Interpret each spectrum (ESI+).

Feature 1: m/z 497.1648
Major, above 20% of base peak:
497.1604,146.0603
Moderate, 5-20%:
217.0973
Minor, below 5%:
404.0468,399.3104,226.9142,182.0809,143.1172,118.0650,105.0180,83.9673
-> Fragments with one fitting formula: 118.0650 C8H8N+, 105.0180 C3H5O4+. Retention time: 2.3 min.

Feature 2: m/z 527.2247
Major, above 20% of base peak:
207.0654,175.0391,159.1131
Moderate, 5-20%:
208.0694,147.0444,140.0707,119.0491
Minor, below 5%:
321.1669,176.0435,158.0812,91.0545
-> Ranked ion formulas (unconfirmed): C24H35N2O11+ 0.58. Assuming C24H35N2O11+: peaks explained: 207.0654 C11H11O4+, 175.0391 C10H7O3+, 159.1131 C7H15N2O2+, 147.0444 C9H7O2+, 140.0707 C7H10NO2+, 119.0491 C8H7O+. Retention time: 2.4 min.

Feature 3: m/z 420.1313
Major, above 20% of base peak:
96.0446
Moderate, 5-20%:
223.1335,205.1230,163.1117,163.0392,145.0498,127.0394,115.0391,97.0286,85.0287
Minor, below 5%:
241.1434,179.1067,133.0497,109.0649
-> Fragments with one fitting formula: 163.1117 C11H15O+, 145.0498 C6H9O4+, 127.0394 C6H7O3+, 115.0391 C5H7O3+, 97.0286 C5H5O2+, 96.0446 C5H6NO+, 85.0287 C4H5O2+. Retention time: 2.0 min.

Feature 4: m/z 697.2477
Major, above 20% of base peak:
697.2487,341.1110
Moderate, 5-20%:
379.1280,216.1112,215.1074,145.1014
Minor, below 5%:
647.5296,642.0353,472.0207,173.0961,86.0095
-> Likely formula C35H38N4O10 ([M+Na]+, ion C35H38N4NaO10+). A better scan would help confirm this. Estimated probability 0.82. Retention time: 3.4 min.
Peak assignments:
- 697.2487 C35H38N4NaO10+ precursor
- 341.1110 C16H18N2NaO5+
- 216.1112 C10H15N3NaO+
- 215.1074 C14H15O2+
- 173.0961 C12H13O+
- 145.1014 C11H13+

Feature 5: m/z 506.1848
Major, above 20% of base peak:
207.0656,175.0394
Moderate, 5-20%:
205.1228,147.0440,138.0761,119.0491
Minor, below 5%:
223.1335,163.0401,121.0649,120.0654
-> Ion formula probably C28H29ClN3O4+. Estimated probability 0.51. Retention time: 2.0 min.
Peak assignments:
- 207.0656 C11H11O4+
- 205.1228 C13H17O2+
- 175.0394 C10H7O3+
- 147.0440 C9H7O2+
- 138.0761 C4H12NO4+
- 119.0491 C8H7O+

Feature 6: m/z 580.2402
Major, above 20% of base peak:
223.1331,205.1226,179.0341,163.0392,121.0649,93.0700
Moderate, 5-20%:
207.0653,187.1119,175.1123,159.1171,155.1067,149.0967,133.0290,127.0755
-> Ion formula probably C28H38NO12+. Estimated probability 0.58. Retention time: 2.7 min.
Peak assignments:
- 223.1331 C13H19O3+
- 207.0653 C11H11O4+
- 205.1226 C13H17O2+
- 187.1119 C13H15O+
- 179.0341 C9H7O4+
- 175.1123 C12H15O+
- 163.0392 C9H7O3+
- 159.1171 C12H15+
- 155.1067 C9H15O2+
- 149.0967 C10H13O+
- 133.0290 C8H5O2+
- 127.0755 C7H11O2+
- 121.0649 C8H9O+
- 93.0700 C7H9+

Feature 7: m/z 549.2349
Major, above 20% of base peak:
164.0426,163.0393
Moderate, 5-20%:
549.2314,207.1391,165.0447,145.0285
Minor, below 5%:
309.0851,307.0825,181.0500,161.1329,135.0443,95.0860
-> Likely formula C28H36O11 ([M+H]+, ion C28H37O11+). Estimated probability 0.87. Retention time: 3.1 min.
Peak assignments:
- 549.2314 C28H37O11+ precursor
- 307.0825 C15H15O7+
- 207.1391 C13H19O2+
- 163.0393 C9H7O3+
- 145.0285 C9H5O2+
- 135.0443 C8H7O2+
Possible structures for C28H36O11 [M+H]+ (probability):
- CC(=O)C=CC1=C(C)C(O)C(OC2OC(COC(=O)C=Cc3ccc(O)c(O)c3)C(O)C(O)C2O)CC1(C)C: 0.35
- CC1=CC(=O)CC(C)(C)C1(O)C=CC(C)OC1OC(COC(=O)C=Cc2ccc(O)c(O)c2)C(O)C(O)C1O: 0.21
- none of these: 0.44

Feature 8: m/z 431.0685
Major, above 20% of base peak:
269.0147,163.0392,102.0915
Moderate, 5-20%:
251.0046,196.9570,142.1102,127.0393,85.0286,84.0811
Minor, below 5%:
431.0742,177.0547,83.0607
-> Neutral losses: C6H10O5 to 269.0147. Fragments with one fitting formula: 127.0393 C6H7O3+, 102.0915 C5H12NO+, 85.0286 C4H5O2+, 84.0811 C5H10N+. Ranked ion formulas (unconfirmed): C14H15N4O12+ 0.24. Retention time: 1.9 min.

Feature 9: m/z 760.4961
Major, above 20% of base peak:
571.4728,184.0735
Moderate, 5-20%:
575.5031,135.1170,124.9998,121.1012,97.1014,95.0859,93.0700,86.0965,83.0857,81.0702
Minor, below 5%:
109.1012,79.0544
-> Fragments with one fitting formula: 135.1170 C10H15+, 121.1012 C9H13+, 97.1014 C7H13+, 95.0859 C7H11+, 93.0700 C7H9+, 86.0965 C5H12N+, 83.0857 C6H11+, 81.0702 C6H9+. Retention time: 5.1 min.

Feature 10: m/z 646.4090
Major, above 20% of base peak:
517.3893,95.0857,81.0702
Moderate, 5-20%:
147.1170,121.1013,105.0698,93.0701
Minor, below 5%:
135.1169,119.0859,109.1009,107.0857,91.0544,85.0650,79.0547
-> Fragments with one fitting formula: 147.1170 C11H15+, 121.1013 C9H13+, 105.0698 C8H9+, 95.0857 C7H11+, 93.0701 C7H9+, 81.0702 C6H9+. Ranked ion formulas (unconfirmed): C33H61NO9P+ 0.41. Retention time: 5.8 min.

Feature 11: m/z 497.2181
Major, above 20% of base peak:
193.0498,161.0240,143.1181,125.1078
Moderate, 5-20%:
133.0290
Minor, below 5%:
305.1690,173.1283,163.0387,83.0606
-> Fragments with one fitting formula: 143.1181 C7H15N2O+, 125.1078 C7H13N2+. Ranked ion formulas (unconfirmed): C21H33N6O6S+ 0.09. Retention time: 2.2 min.

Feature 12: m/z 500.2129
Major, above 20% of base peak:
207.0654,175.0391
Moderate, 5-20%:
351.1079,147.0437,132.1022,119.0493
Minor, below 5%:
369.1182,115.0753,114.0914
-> Ion formula probably C23H34NO11+. Estimated probability 0.79. Retention time: 2.6 min.
Peak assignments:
- 369.1182 C17H21O9+
- 351.1079 C17H19O8+
- 207.0654 C11H11O4+
- 175.0391 C10H7O3+
- 147.0437 C9H7O2+
- 119.0493 C8H7O+
- 115.0753 C6H11O2+
Possible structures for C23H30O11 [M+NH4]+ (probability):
- COc1c(C)c2c(c(OC3OC(CO)C(O)C(O)C3O)c1CC=C(C)CCC(=O)O)C(=O)OC2: 0.16
- COc1c(C)c2c(c(OC3OC(CO)C(O)C(O)C3O)c1CC(C)=CCCC(=O)O)C(=O)OC2: 0.05
- COc1c(C)c2c(c(O)c1CC=C(C)CCC(=O)OC1OC(CO)C(O)C(O)C1O)C(=O)OC2: 0.05
- none of these: 0.74

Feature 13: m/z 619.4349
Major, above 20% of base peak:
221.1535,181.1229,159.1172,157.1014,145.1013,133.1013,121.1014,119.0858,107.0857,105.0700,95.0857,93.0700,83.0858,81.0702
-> Ion formula probably C40H59O5+. This ion alone may not settle the call. Estimated probability 0.52. Retention time: 5.5 min.
Peak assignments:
- 221.1535 C14H21O2+
- 181.1229 C11H17O2+
- 159.1172 C12H15+
- 157.1014 C12H13+
- 145.1013 C11H13+
- 133.1013 C10H13+
- 121.1014 C9H13+
- 119.0858 C9H11+
- 107.0857 C8H11+
- 105.0700 C8H9+
- 95.0857 C7H11+
- 93.0700 C7H9+
- 83.0858 C6H11+
- 81.0702 C6H9+

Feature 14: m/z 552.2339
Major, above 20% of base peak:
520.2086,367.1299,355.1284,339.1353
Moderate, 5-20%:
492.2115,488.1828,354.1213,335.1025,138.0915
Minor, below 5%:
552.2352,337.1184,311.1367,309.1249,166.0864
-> Likely formula C29H33N3O8 ([M+H]+, ion C29H34N3O8+). Class: Tetrapyrroles and derivatives. Estimated probability 0.74. Retention time: 3.6 min.
Peak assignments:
- 552.2352 C29H34N3O8+ precursor
- 520.2086 C28H30N3O7+ (CH4O lost)
- 488.1828 C27H26N3O6+ (C2H8O2 lost)
- 367.1299 C20H19N2O5+
- 355.1284 C19H19N2O5+
- 354.1213 C19H18N2O5+•
- 339.1353 C19H19N2O4+
- 337.1184 C19H17N2O4+
- 335.1025 C19H15N2O4+
- 309.1249 C18H17N2O3+
- 166.0864 C9H12NO2+
- 138.0915 C8H12NO+

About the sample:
Source: Cucumis melo
Acquired on: Q Exactive
Run details: material: leaf 4; treatment: Pseudomonas 1606 and 3610 together
Project: bacterized plants
